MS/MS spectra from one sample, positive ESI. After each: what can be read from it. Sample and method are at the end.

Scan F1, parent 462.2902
{371.227 (9) [C16H35O9+] 327.201 (3) 221.138 (2) 219.123 (2) 177.112 (17) [C8H17O4+] 175.096 (13) [C8H15O4+] 134.089 (3) 133.086 (61) 131.070 (19) [C6H11O3+] 113.060 (2) 103.075 (6) [C5H11O2+] 103.039 (9) [C4H7O3+] 90.063 (3) 89.060 (100) [C4H9O2+] 87.044 (66) [C4H7O2+] 59.050 (6) [C3H7O+]}
Call: [M+NH4]+ of C19H40O11; a weak lead is OCCOCCOCCOCCOCCOCCOCCOCCOCCOCO or something close to it. Confidence 0.51. Observed at 160 s.

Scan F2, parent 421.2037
{421.204 (100) [C17H34NaO10+ (precursor)] 380.904 (1) 364.167 (2) 363.163 (40) [C14H28NaO9+] 349.184 (2) 305.156 (13) [C12H26NaO7+] 227.200 (1)}
Call: Ion formula probably C17H34NaO10+. Confidence 0.51. Observed at 161 s.

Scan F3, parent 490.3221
{455.248 (2) 447.346 (3) 327.201 (2) 235.118 (3) 207.122 (3) 191.091 (9) [C8H15O5+] 177.112 (13) [C8H17O4+] 175.096 (7) [C8H15O4+] 163.096 (3) 147.065 (14) [C6H11O4+] 134.089 (2) 133.086 (57) 131.070 (15) [C6H11O3+] 129.055 (4) [C6H9O3+] 121.086 (4) [C5H13O3+] 107.070 (3) 104.042 (2) 103.075 (5) [C5H11O2+] 103.039 (92) [C4H7O3+] 102.055 (3) 90.063 (2) 89.060 (100) [C4H9O2+] 87.044 (44) [C4H7O2+] 73.065 (2) 73.029 (2) 59.050 (5) [C3H7O+]}
Call: Tentatively COCCOCCOCCOCCOCCOCCOCCOCCOCCOCCO (C21H44O11, [M+NH4]+). Confidence 0.53. Observed at 162 s.
Possible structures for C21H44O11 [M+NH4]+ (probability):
COCCOCCOCCOCCOCCOCCOCCOCCOCCOCCO: 53%
not listed: 47%

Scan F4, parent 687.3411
{687.341 (100) [C28H56NaO17+ (precursor)] 526.293 (4) 525.288 (41) [C22H46NaO12+] 89.060 (1)}
Call: Likely formula C28H56O17 ([M+Na]+, ion C28H56NaO17+). Confidence 0.78. Observed at 162 s.
Possible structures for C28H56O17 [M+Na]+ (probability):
OCCOCCOCCOCCOCCOCCOCCOCCOCCOCCOCCOC1OC(CO)C(O)C(O)C1O (in silico): 18%
not listed: 82%

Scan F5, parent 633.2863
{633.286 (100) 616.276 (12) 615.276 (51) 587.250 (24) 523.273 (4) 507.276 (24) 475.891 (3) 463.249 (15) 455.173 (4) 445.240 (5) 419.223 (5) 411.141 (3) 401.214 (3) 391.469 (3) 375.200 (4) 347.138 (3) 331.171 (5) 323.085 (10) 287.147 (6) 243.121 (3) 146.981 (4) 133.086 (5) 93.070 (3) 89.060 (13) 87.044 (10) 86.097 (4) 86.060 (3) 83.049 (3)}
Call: Neutral losses: H2O to 615.276. Low-mass fragments fit 93.070 C7H9+, 89.060 C4H9O2+, 87.044 C4H7O2+, 86.097 C5H12N+, 86.060 C4H8NO+. Commonly read as 89.060 (polyethylene glycol unit), though other structures fit. No confident formula. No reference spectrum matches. Observed at 163 s.

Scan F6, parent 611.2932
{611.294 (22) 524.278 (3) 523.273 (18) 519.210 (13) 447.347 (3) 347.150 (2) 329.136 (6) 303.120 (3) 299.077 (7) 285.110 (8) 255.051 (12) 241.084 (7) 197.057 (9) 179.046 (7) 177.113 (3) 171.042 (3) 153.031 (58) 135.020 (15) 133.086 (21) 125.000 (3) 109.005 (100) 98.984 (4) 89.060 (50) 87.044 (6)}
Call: Low-mass fragments fit 89.060 C4H9O2+, 87.044 C4H7O2+. Commonly read as 89.060 (polyethylene glycol unit), though other structures fit. No confident formula. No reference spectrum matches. Observed at 163 s.

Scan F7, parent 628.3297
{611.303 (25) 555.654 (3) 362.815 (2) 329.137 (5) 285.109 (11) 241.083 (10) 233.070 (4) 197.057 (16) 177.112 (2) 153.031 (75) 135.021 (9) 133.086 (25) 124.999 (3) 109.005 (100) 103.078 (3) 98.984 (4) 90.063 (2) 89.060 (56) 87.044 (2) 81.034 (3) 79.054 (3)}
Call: Neutral losses: NH3 to 611.303. Low-mass fragments fit 89.060 C4H9O2+. Commonly read as 89.060 (polyethylene glycol unit), though other structures fit. Tentative formulas, best first: C29H51NNaO12+ 0.46. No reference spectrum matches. Observed at 163 s.

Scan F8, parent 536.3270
{447.347 (2) 219.123 (3) 201.112 (3) 177.112 (6) [C8H17O4+] 175.097 (4) [C8H15O4+] 157.086 (4) 133.086 (26) 131.070 (13) [C6H11O3+] 117.091 (3) 113.060 (20) [C6H9O2+] 97.065 (2) 95.049 (4) [C6H7O+] 90.063 (3) 89.060 (44) [C4H9O2+] 87.044 (100) [C4H7O2+] 73.065 (4) 73.029 (5) [C3H5O2+] 69.034 (4) 59.049 (3)}
Call: Likely formula C22H46O13 ([M+NH4]+, ion C22H50NO13+). Likely class: Organooxygen compounds. Confidence 0.84. Observed at 163 s.

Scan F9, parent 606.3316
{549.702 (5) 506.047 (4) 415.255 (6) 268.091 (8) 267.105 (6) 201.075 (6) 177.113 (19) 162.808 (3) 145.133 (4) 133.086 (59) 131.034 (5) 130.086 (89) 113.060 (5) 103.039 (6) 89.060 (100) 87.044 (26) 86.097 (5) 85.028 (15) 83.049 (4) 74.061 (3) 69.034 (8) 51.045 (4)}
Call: Low-mass fragments fit 130.086 C6H12NO2+, 113.060 C6H9O2+, 103.039 C4H7O3+, 89.060 C4H9O2+, 87.044 C4H7O2+, 85.028 C4H5O2+, 69.034 C4H5O+. Commonly read as 89.060 (polyethylene glycol unit), though other structures fit. No confident formula. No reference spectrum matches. Observed at 164 s.

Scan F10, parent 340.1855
{268.090 (4) 197.128 (16) [C10H17N2O2+] 173.081 (4) [C8H13O4+] 133.086 (14) 131.070 (11) [C6H11O3+] 129.066 (7) [C5H9N2O2+] 117.074 (2) 116.071 (100) [C5H10NO2+] 103.075 (6) [C5H11O2+] 103.039 (11) [C4H7O3+] 89.060 (34) [C4H9O2+] 88.047 (2) 87.044 (45) [C4H7O2+] 86.097 (9) [C5H12N+] 85.028 (2) 84.044 (2) 70.065 (20) [C4H8N+] 59.049 (8) [C3H7O+]}
Call: [M+H]+ of C16H25N3O5; a weak lead is CCC(C)C(NC(=O)C1CCC(=O)N1)C(=O)N1CCCC1C(=O)O or something close to it. Confidence 0.53. Observed at 164 s.
Possible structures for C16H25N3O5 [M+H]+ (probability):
CCC(C)C(NC(=O)C1CCC(=O)N1)C(=O)N1CCCC1C(=O)O: 53%
CC(C)CC(NC(=O)C1CCC(=O)N1)C(=O)N1CCCC1C(=O)O: 11%
not listed: 36%

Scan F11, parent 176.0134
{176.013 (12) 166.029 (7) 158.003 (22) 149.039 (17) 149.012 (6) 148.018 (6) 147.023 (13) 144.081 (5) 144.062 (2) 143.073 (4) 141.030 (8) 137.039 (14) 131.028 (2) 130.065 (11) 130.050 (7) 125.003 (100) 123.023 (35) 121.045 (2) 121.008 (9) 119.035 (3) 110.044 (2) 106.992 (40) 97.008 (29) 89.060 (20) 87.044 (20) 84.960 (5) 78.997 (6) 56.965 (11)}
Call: Probably not a sample metabolite as such: calcium adduct ion, CaC6H6N3O+. A better scan would help confirm this. Confidence 0.81. Observed at 164 s.

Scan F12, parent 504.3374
{504.337 (4) [C22H50NO11+ (precursor)] 459.280 (10) [C20H43O11+] 221.138 (3) 177.112 (20) [C8H17O4+] 134.089 (2) 133.086 (72) 131.070 (3) 103.039 (3) 89.060 (100) [C4H9O2+] 87.044 (8) [C4H7O2+]}
Call: Tentatively CCOCCOCCOCCOCCOCCOCCOCCOCCOCCOCCO (C22H46O11, [M+NH4]+). Confidence 0.64. Observed at 165 s.
Possible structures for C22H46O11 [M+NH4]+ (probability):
CCOCCOCCOCCOCCOCCOCCOCCOCCOCCOCCO: 64%
OCCOCCOCCOCCOCCCCOCCOCCOCCOCCOCCO: 3%
not listed: 33%

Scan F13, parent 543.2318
{498.230 (11) 497.227 (100) [C25H34N2NaO7+] 453.200 (7) 409.175 (4) 365.149 (4) [C19H22N2NaO4+] 347.138 (3) 321.122 (10) [C17H18N2NaO3+] 303.111 (10) [C17H16N2NaO2+] 277.095 (33) [C15H14N2NaO2+] 259.085 (4) [C15H12N2NaO+] 251.080 (20) [C13H12N2NaO2+] 233.070 (41) 207.054 (21) 189.043 (11) 163.028 (12) 145.017 (4)}
Call: Ion formula probably C26H36N2NaO9+. Another ion of the same compound would help confirm this. Confidence 0.68. Observed at 165 s.

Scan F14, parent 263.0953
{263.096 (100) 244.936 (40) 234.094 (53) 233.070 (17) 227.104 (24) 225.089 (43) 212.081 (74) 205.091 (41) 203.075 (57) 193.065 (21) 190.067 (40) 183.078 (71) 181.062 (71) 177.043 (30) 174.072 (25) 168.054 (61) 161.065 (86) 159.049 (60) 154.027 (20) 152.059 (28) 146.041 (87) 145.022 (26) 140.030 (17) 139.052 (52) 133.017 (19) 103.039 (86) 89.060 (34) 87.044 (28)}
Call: Neutral losses: C2H4O2 to 203.075. Low-mass fragments fit 103.039 C4H7O3+, 89.060 C4H9O2+, 87.044 C4H7O2+. Commonly read as 89.060 (polyethylene glycol unit), though other structures fit. No confident formula. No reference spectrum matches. Observed at 167 s.

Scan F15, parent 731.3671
{731.368 (100) [C30H60NaO18+ (precursor)] 570.315 (1) 569.315 (35) [C24H50NaO13+] 89.060 (3) [C4H9O2+]}
Call: Likely formula C30H60O18 ([M+Na]+, ion C30H60NaO18+). Confidence 0.76. Observed at 169 s.
Possible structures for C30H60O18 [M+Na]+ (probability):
OCCOCCOCCOCCOCCOCCOCCOCCOCCOCCOCCOCCOC1OC(CO)C(O)C(O)C1O (in silico): 16%
not listed: 84%

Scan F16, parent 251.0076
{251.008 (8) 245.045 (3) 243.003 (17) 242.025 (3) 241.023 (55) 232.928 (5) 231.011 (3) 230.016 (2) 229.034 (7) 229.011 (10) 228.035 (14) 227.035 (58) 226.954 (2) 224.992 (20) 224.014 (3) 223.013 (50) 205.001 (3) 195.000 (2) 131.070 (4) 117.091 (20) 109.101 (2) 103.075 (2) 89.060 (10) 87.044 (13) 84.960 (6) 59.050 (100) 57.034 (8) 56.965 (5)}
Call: Neutral losses: CO to 223.013. Low-mass fragments fit 87.044 C4H7O2+, 59.050 C3H7O+, 57.034 C3H5O+. No confident formula. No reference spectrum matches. Observed at 170 s.

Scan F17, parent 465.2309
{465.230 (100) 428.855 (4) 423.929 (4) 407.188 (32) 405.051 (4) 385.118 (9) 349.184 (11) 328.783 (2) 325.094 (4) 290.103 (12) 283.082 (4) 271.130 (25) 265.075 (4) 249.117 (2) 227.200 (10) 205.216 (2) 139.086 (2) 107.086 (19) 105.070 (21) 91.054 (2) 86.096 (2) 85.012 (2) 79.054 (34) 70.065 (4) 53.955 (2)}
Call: Low-mass fragments fit 107.086 C8H11+, 105.070 C8H9+, 91.054 C7H7+, 86.096 C5H12N+, 79.054 C6H7+, 70.065 C4H8N+. No confident formula. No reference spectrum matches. Observed at 170 s.

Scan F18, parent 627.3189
{627.321 (100) [C26H52NaO15+ (precursor)] 481.262 (85) [C20H42NaO11+] 277.095 (4) 271.131 (5) 258.939 (3) 180.162 (3) 150.006 (3) 133.086 (16) 126.055 (13) 105.070 (3) 89.059 (23) [C4H9O2+] 59.025 (2)}
Call: Likely formula C26H52O15 ([M+Na]+, ion C26H52NaO15+). Another ion of the same compound would help confirm this. Confidence 0.77. Observed at 171 s.

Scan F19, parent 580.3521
{447.347 (4) 271.130 (13) 256.106 (4) 249.117 (5) 219.123 (3) 177.112 (8) [C8H17O4+] 175.097 (3) 134.089 (4) 133.086 (34) 131.070 (11) [C6H11O3+] 117.091 (4) [C6H13O2+] 113.060 (22) [C6H9O2+] 95.049 (5) [C6H7O+] 90.063 (4) 89.060 (67) [C4H9O2+] 88.047 (3) 87.044 (100) [C4H7O2+] 73.065 (4) 73.029 (5) [C3H5O2+] 69.034 (3) 59.049 (3)}
Call: Ion formula probably C24H54NO14+. Confidence 0.66. Observed at 171 s.
Possible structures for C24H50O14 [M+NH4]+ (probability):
OCCOCCOCCOCCOCCOCCOCCOCCOCCOCCOCCOCCOO: 20%
OCCOCCOCCOCCOCCOCCOOCCOCCOCCOCCOCCOCCO: 4%
not listed: 76%

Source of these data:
Organism or sample type: Homo sapiens
MS platform: Q Exactive
Study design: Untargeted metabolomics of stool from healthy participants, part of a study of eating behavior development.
Method: C18 RP-UHPLC, Q Exactive, positive mode
Material: stool
Clinical group: healthy
Extract: ethanol-water (9:1)
Title: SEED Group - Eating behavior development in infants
Keywords: Metabolomics
MassIVE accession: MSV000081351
